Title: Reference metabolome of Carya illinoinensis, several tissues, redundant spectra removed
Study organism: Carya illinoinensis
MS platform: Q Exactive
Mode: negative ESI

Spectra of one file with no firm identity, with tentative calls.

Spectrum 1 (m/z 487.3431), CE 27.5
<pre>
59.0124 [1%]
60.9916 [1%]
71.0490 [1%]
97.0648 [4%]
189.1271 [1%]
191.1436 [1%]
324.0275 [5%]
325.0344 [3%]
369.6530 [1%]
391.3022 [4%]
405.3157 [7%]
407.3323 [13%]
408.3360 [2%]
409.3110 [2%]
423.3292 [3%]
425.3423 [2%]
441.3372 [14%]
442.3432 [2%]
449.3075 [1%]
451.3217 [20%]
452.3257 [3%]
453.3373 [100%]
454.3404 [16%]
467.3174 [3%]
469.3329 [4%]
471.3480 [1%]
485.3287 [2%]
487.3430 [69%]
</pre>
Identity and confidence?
Ion formula C30H47O5-; adduct and structure open.

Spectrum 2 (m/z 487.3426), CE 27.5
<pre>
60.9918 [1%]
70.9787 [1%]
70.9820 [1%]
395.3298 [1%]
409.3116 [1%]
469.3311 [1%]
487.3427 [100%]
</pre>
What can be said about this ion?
Ion formula C30H47O5-; adduct and structure open.

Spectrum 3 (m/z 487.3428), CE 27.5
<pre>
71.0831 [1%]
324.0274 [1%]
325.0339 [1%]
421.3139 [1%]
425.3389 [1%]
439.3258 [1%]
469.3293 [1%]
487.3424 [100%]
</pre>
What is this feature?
Ion formula C30H47O5-; adduct and structure open.

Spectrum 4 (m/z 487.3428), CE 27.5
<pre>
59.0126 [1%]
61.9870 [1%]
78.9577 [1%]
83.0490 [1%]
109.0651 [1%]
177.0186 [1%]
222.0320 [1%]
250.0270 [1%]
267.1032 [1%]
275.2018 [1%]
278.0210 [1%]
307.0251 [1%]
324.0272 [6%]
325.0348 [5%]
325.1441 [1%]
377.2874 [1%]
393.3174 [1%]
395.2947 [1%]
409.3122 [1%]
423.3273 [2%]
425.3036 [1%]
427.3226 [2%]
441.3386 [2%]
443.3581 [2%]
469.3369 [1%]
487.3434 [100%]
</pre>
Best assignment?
Ion formula C30H47O5-; adduct and structure open.

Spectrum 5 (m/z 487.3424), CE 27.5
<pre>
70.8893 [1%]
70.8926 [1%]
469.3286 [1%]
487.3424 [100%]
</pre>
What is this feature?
Ion formula probably C30H47O5-.

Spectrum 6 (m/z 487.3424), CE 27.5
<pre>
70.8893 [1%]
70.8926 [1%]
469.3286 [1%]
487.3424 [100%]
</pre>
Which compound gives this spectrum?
Ion formula probably C30H47O5-.

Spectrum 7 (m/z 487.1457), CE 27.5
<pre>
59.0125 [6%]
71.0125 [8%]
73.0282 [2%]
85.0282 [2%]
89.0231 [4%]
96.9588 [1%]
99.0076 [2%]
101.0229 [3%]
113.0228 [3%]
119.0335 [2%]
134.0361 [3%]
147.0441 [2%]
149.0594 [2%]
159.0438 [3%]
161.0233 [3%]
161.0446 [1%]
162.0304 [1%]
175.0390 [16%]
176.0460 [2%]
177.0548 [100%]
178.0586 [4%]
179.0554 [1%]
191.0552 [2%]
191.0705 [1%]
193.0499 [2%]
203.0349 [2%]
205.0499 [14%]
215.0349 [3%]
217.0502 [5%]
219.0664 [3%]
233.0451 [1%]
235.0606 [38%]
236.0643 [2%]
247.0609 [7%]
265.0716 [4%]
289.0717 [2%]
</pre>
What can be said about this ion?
Likely formula C21H28O13 ([M-H]-, ion C21H27O13-).

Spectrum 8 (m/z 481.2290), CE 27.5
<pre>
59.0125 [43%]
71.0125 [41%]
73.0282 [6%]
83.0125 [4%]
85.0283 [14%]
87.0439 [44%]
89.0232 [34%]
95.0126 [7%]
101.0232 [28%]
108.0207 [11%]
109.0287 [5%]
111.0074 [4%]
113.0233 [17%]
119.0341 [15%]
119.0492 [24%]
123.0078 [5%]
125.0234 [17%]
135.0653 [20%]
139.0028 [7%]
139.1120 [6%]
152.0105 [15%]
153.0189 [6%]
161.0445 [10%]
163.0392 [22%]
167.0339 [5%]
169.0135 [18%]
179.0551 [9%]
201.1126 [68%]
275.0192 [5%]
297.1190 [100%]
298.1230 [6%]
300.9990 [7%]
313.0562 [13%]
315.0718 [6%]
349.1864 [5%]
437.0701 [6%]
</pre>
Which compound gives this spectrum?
Likely formula C21H38O12 ([M-H]-, ion C21H37O12-).

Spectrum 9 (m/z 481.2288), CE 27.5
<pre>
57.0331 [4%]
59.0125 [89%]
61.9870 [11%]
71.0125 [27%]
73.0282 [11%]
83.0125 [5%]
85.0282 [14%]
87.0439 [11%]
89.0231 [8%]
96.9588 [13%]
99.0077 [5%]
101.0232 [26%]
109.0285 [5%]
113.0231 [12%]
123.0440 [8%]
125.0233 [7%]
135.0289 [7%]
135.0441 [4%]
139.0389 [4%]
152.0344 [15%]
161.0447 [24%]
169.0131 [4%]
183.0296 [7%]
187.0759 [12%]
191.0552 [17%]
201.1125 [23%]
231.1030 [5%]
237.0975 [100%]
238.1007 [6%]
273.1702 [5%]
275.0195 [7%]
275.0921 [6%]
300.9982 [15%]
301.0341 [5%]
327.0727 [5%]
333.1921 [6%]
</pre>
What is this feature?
Ion formula probably C21H37O12-. The call may need more than this one scan.

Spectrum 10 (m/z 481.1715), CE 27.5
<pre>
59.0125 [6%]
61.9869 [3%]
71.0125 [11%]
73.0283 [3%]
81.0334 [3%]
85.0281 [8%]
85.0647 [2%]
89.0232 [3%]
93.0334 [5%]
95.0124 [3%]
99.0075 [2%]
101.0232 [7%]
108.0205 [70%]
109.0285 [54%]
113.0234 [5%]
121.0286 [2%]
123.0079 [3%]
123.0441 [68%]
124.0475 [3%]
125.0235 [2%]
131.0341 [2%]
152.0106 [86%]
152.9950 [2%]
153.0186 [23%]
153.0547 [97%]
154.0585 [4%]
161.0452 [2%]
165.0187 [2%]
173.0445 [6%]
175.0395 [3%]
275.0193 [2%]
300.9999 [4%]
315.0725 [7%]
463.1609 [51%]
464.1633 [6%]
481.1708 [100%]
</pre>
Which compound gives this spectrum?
Ion formula probably C23H29O11-. The call may need more than this one scan.

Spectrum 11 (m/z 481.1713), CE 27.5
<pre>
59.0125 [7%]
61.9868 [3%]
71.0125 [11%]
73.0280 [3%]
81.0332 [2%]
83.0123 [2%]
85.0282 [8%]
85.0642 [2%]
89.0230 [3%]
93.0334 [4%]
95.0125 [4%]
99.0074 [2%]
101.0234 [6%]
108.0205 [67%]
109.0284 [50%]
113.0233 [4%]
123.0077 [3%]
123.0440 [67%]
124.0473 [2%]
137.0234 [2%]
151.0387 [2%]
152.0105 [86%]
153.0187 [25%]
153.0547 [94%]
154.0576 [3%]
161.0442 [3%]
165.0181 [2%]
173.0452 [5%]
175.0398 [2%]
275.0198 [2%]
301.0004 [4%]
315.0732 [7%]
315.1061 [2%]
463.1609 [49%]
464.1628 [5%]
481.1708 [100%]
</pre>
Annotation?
Ion formula probably C23H29O11-. The call may need more than this one scan.

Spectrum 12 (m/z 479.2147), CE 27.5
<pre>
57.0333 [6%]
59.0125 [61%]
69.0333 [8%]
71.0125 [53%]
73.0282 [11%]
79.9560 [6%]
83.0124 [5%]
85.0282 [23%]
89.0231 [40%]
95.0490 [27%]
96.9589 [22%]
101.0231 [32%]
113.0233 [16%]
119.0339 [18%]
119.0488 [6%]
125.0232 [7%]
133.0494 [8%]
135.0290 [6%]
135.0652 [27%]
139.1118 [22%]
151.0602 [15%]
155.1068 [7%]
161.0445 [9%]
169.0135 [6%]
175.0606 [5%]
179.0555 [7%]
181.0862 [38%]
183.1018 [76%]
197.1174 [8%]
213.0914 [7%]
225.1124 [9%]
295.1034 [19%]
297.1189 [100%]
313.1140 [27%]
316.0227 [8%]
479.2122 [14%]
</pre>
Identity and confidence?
Tentative formulas, best first: C22H31N4O8- (87% of fragment height).

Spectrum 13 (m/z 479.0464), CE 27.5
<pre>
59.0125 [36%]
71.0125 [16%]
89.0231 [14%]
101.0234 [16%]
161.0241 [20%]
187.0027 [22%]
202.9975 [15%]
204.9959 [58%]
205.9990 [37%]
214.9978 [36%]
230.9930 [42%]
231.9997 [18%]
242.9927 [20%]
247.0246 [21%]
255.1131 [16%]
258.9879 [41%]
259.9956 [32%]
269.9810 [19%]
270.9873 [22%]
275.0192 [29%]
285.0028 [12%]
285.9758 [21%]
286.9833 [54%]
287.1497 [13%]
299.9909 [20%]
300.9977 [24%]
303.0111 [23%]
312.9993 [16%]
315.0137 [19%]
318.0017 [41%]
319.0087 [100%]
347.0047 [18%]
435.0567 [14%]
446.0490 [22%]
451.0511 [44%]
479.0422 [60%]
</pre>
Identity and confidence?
Precursor loses CO to 451.0511, CO2 to 435.0567, C5H8O4 to 347.0047.

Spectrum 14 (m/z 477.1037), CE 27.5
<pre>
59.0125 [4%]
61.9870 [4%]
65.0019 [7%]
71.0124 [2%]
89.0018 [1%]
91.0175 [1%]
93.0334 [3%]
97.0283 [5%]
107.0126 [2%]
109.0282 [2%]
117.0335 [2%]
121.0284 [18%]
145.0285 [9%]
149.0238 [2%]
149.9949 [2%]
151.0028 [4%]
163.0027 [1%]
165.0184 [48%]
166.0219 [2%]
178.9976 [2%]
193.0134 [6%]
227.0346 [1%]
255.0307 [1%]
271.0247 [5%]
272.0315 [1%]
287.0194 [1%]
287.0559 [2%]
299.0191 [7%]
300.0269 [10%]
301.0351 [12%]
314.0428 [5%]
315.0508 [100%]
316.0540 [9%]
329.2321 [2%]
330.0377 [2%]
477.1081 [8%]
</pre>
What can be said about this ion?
[M-H]- of C22H22O12; a weak lead is Rhamnetin 3-galactoside, COc1cc(O)c2c(=O)c(OC3OC(CO)C(O)C(O)C3O)c(-c3ccc(O)c(O)c3)oc2c1 or something close to it. The call may need more than this one scan. Confidence 0.68.
Assigned peaks: m/z 300.0269 C15H8O7-•; m/z 301.0351 C15H9O7-; m/z 315.0508 C16H11O7-; m/z 477.1081 precursor
Ranked candidates for C22H22O12 [M-H]-: Rhamnetin 3-galactoside, COc1cc(O)c2c(=O)c(OC3OC(CO)C(O)C(O)C3O)c(-c3ccc(O)c(O)c3)oc2c1 35%; not listed 65%

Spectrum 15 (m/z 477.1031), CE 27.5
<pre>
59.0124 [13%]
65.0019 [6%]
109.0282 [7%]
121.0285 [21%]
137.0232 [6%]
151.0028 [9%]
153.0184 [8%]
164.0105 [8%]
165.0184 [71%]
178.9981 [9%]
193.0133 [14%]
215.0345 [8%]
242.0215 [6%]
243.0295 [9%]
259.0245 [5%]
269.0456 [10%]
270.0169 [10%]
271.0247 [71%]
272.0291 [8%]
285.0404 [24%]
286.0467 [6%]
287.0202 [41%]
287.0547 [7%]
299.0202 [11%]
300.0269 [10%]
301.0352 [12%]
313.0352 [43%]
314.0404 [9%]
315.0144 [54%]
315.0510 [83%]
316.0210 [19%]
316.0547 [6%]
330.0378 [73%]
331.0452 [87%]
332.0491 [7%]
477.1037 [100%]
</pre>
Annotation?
Ion formula C22H21O12-; adduct and structure open. Likely class: Flavonoids. Confidence 0.99.
Assigned peaks: m/z 215.0345 C12H7O4-; m/z 243.0295 C13H7O5-; m/z 259.0245 C13H7O6-; m/z 269.0456 C15H9O5-; m/z 285.0404 C15H9O6-; m/z 300.0269 C15H8O7-•; m/z 301.0352 C15H9O7-; m/z 313.0352 C16H9O7-; m/z 315.0510 C16H11O7-; m/z 330.0378 C16H10O8-•; m/z 477.1037 precursor
